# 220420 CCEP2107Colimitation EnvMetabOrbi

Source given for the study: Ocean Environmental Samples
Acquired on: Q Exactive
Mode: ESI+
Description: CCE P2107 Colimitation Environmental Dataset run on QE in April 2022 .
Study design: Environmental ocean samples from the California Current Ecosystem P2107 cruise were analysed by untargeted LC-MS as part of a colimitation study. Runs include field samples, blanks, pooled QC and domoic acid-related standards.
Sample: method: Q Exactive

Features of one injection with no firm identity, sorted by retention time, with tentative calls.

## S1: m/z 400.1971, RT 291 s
[113.060,1.000] C6H9O2+;
[117.055,0.867] C5H9O3+;
[103.039,0.594] C4H7O3+;
[89.060,0.370] C4H9O2+;
[133.086,0.313] C6H13O3+;
[101.060,0.162] C5H9O2+;
[87.044,0.156] C4H7O2+;
[365.160,0.114] C19H25O7+ (loss of H2O + NH3);
[145.086,0.110] C7H13O3+;
[161.081,0.094] C7H13O4+;
[347.149,0.086] C19H23O6+ (loss of 2 H2O + NH3);
[365.122,0.078];
[131.070,0.078] C6H11O3+;
[319.154,0.061] C18H23O5+ (loss of CH7NO3);
[383.228,0.056];
[301.144,0.054] C18H21O4+ (loss of CH9NO4);
[319.118,0.049] C17H19O6+ (loss of C2H11NO2);
[337.128,0.049] C17H21O7+ (loss of C2H9NO);
[383.171,0.045] C19H27O8+ (loss of NH3);
[177.112,0.044] C8H17O4+;
[347.112,0.043];
[383.133,0.043];
[283.175,0.042];
[147.065,0.041] C6H11O4+;
[329.139,0.035];
[337.165,0.035];
[191.091,0.034];
[163.097,0.033];
[175.097,0.031];
[351.202,0.030];
[291.123,0.029];
[287.128,0.029];
[245.118,0.029];
[273.112,0.028];
[259.133,0.028];
[301.107,0.027]
What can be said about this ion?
C19H30NO8+; most likely C19H26O8 as [M+NH4]+. No structure assigned. This scan alone may not settle the call.

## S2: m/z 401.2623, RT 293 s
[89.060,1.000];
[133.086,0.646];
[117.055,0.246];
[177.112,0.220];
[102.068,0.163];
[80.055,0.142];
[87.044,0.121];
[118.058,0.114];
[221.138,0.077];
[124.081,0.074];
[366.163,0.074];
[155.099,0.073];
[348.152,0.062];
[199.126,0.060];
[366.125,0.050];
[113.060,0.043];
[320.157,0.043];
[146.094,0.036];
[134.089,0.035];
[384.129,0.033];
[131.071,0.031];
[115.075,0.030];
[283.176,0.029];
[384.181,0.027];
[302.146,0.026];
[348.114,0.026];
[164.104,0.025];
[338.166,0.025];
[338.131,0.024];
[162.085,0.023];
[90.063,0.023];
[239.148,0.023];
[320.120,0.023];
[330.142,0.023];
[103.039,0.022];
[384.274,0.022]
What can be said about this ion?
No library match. No formula scored well. Small ions: 133.086 C6H13O3+, 117.055 C5H9O3+, 89.060 C4H9O2+, 87.044 C4H7O2+. Possible markers: 133.086 (polyethylene glycol unit), 89.060 (polyethylene glycol unit).

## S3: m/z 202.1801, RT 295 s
[202.180,1.000] precursor;
[167.107,0.481];
[142.159,0.441] C9H20N+ (loss of C2H4O2);
[90.055,0.259] C3H8NO2+;
[185.117,0.176];
[145.076,0.106];
[139.112,0.100] C9H15O+ (loss of C2H9NO);
[107.086,0.096] C8H11+ (loss of C3H13NO2);
[121.101,0.095] C9H13+ (loss of C2H11NO2);
[149.096,0.068];
[125.096,0.045] C8H13O+ (loss of C3H11NO);
[93.070,0.043] C7H9+;
[128.107,0.033] C7H14NO+ (loss of C4H10O);
[138.100,0.030];
[109.065,0.027] C7H9O+ (loss of C4H15NO);
[170.117,0.026];
[111.080,0.025] C7H11O+ (loss of C4H13NO);
[120.089,0.023];
[123.117,0.022] C9H15+ (loss of C2H9NO2);
[81.070,0.021] C6H9+;
[184.076,0.019];
[110.104,0.016];
[142.122,0.015];
[125.060,0.015];
[96.089,0.014];
[95.086,0.013];
[185.081,0.013];
[97.101,0.013];
[170.153,0.012];
[97.065,0.012];
[174.091,0.011];
[111.044,0.011];
[108.089,0.011];
[188.034,0.010];
[139.076,0.010];
[166.095,0.010]
Annotation?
C11H24NO2+; most likely C11H23NO2 as [M+H]+. No structure assigned. Likely class: Carboxylic acids and derivatives. This scan alone may not settle the call.

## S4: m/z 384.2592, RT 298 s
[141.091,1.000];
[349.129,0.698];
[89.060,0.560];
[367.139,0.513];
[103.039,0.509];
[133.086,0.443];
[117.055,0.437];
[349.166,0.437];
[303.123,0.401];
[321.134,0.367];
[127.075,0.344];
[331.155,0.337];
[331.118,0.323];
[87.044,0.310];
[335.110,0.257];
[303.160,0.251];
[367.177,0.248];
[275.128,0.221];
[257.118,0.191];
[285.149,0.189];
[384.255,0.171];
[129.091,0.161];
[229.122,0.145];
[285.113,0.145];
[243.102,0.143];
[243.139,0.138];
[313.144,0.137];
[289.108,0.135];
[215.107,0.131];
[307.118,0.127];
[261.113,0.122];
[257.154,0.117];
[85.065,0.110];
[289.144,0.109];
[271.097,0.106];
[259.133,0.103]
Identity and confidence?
C17H38NO8+; most likely C17H34O8 as [M+NH4]+. No structure assigned. Much of the strong signal is not assigned to this ion.

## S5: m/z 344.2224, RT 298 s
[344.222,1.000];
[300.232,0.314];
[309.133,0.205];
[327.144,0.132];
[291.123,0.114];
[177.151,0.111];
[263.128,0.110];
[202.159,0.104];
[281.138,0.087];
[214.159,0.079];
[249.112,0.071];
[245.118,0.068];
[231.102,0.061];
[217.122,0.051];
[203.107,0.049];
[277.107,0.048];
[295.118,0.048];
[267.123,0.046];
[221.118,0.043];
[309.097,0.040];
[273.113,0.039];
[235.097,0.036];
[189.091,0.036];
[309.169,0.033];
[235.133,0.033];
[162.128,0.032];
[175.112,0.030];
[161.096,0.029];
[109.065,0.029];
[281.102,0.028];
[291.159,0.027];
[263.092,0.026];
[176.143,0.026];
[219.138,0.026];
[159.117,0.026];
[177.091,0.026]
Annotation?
Reads as calcium adduct ion (CaC15H34N3O3+).

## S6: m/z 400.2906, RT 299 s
[117.055,1.000] C5H9O3+;
[161.081,0.153] C7H13O4+;
[133.086,0.104] C6H13O3+;
[75.044,0.048] C3H7O2+;
[115.076,0.047] C6H11O2+;
[191.128,0.046] C9H19O4+;
[365.161,0.044];
[173.117,0.042] C9H17O3+;
[89.060,0.040] C4H9O2+;
[383.266,0.040];
[347.150,0.036];
[113.060,0.029];
[365.122,0.027];
[117.091,0.027];
[319.154,0.025];
[249.134,0.022];
[97.065,0.021];
[301.144,0.020];
[319.118,0.020];
[337.129,0.019];
[383.061,0.018];
[383.171,0.018];
[99.081,0.018];
[383.134,0.016];
[249.170,0.015];
[337.165,0.015];
[305.139,0.015];
[329.139,0.014];
[347.112,0.013];
[287.128,0.013];
[259.134,0.013];
[131.070,0.012];
[87.044,0.012];
[273.113,0.011];
[301.108,0.011];
[241.123,0.011]
Best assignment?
C18H42NO8+; most likely C18H38O8 as [M+NH4]+. No structure assigned. Likely class: Organooxygen compounds.

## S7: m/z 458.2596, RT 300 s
[113.060,1.000] C6H9O2+;
[117.055,0.327] C5H9O3+;
[89.060,0.105] C4H9O2+;
[133.086,0.098] C6H13O3+;
[87.044,0.096] C4H7O2+;
[423.163,0.065];
[405.154,0.061];
[377.159,0.047];
[359.148,0.040];
[127.075,0.031];
[161.081,0.029];
[345.132,0.028];
[387.141,0.027];
[363.143,0.027];
[317.138,0.025];
[331.153,0.022];
[391.140,0.022];
[395.170,0.021];
[299.127,0.021];
[341.137,0.021];
[347.207,0.021];
[313.143,0.020];
[373.127,0.020];
[327.122,0.019];
[395.131,0.018];
[377.120,0.018];
[131.070,0.018];
[307.176,0.018];
[349.127,0.017];
[271.132,0.016];
[303.122,0.016];
[423.122,0.016];
[409.153,0.015];
[311.169,0.015];
[219.122,0.015];
[285.112,0.015]
What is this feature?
C19H40NO11+; most likely C19H36O11 as [M+NH4]+. No structure assigned.

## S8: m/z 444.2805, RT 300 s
[113.060,1.000] C6H9O2+;
[103.039,0.907] C4H7O3+;
[89.060,0.593] C4H9O2+;
[133.086,0.431] C6H13O3+;
[101.060,0.394] C5H9O2+;
[87.044,0.190] C4H7O2+;
[409.148,0.180];
[391.138,0.130];
[363.144,0.130];
[145.086,0.130] C7H13O3+;
[147.065,0.123] C6H11O4+;
[131.070,0.108] C6H11O3+;
[235.117,0.100] C10H19O6+;
[177.112,0.095] C8H17O4+;
[345.133,0.090];
[117.055,0.088] C5H9O3+;
[381.155,0.088];
[331.117,0.080];
[391.176,0.069];
[349.128,0.066];
[317.138,0.065];
[427.158,0.063];
[427.250,0.061];
[303.122,0.060];
[395.225,0.058];
[285.112,0.058];
[207.122,0.058] C9H19O5+;
[377.121,0.054];
[373.127,0.051];
[373.165,0.050];
[257.117,0.048];
[313.143,0.046];
[299.128,0.046];
[345.170,0.044];
[395.133,0.044];
[215.107,0.041] C14H15O2+
Identity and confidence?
[M+NH4]+ of C19H38O10; a weak lead is CCOC(=O)CCOCCOCCOCCOCCOCCOCCOCCO or something close to it.
Chance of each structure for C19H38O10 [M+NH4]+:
CCOC(=O)CCOCCOCCOCCOCCOCCOCCOCCO 22%
COCCOCCOCCOCCOCCOCCOCCOCCC(=O)OC 3%
other 75%
